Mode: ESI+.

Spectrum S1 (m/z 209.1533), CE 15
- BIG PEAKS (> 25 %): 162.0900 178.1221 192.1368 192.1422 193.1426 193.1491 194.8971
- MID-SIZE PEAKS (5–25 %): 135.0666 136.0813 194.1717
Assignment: Best ion formula, uncertain: C13H21O2+. Some main peaks are unassigned, so the spectrum may be mixed. tR 2.0 min.

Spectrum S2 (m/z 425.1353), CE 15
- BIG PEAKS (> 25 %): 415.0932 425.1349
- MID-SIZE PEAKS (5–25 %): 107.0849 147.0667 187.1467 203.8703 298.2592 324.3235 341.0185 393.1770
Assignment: Low-mass fragments fit 147.0667 C7H7N4+, 107.0849 C8H11+. Formula: undetermined. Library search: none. tR 1.4 min.

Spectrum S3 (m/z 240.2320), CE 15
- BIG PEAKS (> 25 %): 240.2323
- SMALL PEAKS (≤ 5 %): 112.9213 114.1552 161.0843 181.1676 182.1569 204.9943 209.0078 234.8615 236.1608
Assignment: Best ion formula, uncertain: C15H30NO+. May be an in-source fragment. tR 2.0 min.

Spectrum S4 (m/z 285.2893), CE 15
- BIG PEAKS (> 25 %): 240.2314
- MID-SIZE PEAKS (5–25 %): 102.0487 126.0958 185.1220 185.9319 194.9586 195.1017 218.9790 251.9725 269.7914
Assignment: Best ion formula, uncertain: C17H37N2O+. tR 1.7 min.

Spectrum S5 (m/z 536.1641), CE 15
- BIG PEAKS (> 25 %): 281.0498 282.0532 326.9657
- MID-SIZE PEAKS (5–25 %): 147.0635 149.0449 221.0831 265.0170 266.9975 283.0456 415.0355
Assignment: Reads as siloxane background ion. tR 2.3 min.

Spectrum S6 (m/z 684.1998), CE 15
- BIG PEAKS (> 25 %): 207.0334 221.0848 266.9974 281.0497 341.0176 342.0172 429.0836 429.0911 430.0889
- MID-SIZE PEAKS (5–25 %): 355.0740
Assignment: Reads as siloxane background ion. tR 0.6 min.

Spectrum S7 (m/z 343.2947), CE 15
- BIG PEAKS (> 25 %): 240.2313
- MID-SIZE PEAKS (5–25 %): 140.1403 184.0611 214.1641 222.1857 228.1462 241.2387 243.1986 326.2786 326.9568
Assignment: Best ion formula, uncertain: C19H39N2O3+. Class: Carboxylic acids and derivatives. tR 2.0 min.
Assigned peaks: 240.2313 = C15H30NO+; 243.1986 = C17H25N+•

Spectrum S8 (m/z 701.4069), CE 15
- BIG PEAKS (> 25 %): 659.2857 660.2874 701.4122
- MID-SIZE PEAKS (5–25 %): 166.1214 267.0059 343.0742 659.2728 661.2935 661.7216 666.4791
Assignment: The ion is C42H63KO4P+. This ion alone may not settle the call. tR 1.3 min.

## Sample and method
Acquired on: Waters SYNAPT G2-S
